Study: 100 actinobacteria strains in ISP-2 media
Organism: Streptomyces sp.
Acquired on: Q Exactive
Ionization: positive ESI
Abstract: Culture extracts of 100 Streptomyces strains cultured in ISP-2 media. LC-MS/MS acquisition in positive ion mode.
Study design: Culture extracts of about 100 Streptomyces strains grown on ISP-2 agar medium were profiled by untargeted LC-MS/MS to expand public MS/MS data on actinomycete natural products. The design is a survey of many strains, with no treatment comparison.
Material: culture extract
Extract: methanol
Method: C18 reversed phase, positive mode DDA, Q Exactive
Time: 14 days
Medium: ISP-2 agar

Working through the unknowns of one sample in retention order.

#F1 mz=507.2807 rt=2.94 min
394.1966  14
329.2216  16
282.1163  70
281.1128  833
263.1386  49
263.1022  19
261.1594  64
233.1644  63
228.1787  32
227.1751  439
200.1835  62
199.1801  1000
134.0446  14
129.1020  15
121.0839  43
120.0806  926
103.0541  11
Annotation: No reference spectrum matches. Tentative formulas, best first: C25H39N4O7+ 0.12. Low-mass fragments fit 120.0806 C8H10N+. Commonly read as 120.0806 (phenylalanine immonium), though other structures fit.

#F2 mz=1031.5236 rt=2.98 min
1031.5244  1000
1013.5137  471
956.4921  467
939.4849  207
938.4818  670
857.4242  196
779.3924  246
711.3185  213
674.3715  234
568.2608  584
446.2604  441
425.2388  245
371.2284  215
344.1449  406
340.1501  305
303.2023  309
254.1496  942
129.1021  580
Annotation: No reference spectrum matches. Formula: undetermined. Precursor loses H2O to 1013.5137, C2H5NO2 to 956.4921.

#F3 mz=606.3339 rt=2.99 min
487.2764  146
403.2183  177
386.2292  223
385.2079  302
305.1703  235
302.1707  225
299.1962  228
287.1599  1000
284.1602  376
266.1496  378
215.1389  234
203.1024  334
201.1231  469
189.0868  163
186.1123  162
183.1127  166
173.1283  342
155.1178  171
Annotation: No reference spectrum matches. Formula: undetermined.

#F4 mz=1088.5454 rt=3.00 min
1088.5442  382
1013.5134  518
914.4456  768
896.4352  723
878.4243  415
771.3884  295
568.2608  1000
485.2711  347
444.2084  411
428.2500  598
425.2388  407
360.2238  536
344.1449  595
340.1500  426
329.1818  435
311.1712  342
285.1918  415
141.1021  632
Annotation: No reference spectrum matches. Formula: undetermined. Precursor loses C2H5NO2 to 1013.5134.

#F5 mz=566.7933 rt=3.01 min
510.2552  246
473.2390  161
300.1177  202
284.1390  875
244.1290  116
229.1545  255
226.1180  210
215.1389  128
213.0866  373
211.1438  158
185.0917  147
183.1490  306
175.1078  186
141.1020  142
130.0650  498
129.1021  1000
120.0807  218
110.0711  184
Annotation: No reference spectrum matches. Formula: undetermined. Low-mass fragments fit 130.0650 C9H8N+, 120.0807 C8H10N+, 110.0711 C5H8N3+. Commonly read as 130.0650 (indole methylene), 120.0807 (phenylalanine immonium), 110.0711 (histidine immonium), though other structures fit.

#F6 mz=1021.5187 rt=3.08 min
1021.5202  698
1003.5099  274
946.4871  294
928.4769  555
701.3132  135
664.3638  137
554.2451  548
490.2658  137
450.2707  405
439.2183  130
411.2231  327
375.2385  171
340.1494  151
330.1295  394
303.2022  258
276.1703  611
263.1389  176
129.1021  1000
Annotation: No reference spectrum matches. Formula: undetermined. Precursor loses H2O to 1003.5099, C2H5NO2 to 946.4871.

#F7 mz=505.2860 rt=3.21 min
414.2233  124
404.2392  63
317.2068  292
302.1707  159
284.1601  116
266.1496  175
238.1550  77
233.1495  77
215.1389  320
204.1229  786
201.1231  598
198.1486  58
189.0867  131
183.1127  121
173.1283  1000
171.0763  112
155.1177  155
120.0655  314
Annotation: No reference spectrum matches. Tentative formulas, best first: C22H41N4O9+ 0.37. Precursor loses C3H9NO2 to 414.2233. Low-mass fragments fit 171.0763 C7H11N2O3+, 120.0655 C4H10NO3+.

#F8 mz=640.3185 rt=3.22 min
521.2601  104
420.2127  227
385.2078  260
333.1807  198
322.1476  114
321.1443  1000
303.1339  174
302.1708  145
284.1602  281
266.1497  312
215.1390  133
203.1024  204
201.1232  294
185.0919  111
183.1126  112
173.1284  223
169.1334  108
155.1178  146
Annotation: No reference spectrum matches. Formula: undetermined.

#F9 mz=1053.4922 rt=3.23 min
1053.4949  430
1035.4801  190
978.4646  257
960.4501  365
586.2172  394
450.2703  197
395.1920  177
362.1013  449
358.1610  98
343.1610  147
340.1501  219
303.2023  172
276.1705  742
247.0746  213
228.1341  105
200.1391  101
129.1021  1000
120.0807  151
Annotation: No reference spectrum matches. Formula: undetermined. Precursor loses H2O to 1035.4801. Low-mass fragments fit 120.0807 C8H10N+. Commonly read as 120.0807 (phenylalanine immonium), though other structures fit.

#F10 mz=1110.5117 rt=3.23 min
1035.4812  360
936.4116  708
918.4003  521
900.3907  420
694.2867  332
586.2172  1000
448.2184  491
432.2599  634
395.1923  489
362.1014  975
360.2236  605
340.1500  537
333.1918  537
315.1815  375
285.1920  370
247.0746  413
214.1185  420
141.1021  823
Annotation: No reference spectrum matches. Formula: undetermined. Precursor loses C2H5NO2 to 1035.4812.

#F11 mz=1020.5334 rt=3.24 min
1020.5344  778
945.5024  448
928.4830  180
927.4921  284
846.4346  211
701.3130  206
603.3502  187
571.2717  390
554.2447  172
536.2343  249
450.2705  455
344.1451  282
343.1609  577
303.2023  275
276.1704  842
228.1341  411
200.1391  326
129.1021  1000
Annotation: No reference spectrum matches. Formula: undetermined. Precursor loses C2H5NO2 to 945.5024.

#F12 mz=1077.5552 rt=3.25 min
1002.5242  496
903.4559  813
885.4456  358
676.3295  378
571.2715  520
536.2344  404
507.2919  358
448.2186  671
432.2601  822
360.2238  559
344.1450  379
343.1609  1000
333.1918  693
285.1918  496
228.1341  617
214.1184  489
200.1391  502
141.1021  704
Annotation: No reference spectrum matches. Formula: undetermined. Precursor loses C2H5NO2 to 1002.5242.

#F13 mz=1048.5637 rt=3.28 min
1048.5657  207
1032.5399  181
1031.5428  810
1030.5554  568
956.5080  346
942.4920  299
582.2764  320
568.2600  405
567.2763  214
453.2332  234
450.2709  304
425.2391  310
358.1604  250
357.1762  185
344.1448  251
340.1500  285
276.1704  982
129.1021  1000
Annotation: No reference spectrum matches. Formula: undetermined. Precursor loses H2O to 1030.5554.

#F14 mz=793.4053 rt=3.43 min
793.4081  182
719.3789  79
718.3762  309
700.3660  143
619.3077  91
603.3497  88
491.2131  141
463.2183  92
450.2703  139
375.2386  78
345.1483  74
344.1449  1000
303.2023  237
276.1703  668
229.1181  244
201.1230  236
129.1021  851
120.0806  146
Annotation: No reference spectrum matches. Formula: undetermined. Precursor loses C2H5NO2 to 718.3762. Low-mass fragments fit 120.0806 C8H10N+.

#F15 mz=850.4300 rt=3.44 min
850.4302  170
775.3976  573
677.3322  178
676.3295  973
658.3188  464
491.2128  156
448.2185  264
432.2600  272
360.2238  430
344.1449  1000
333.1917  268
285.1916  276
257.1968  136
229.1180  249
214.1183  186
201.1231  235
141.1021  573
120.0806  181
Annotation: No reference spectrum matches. Formula: undetermined. Precursor loses C2H5NO2 to 775.3976. Low-mass fragments fit 120.0806 C8H10N+. Commonly read as 120.0806 (phenylalanine immonium), though other structures fit.
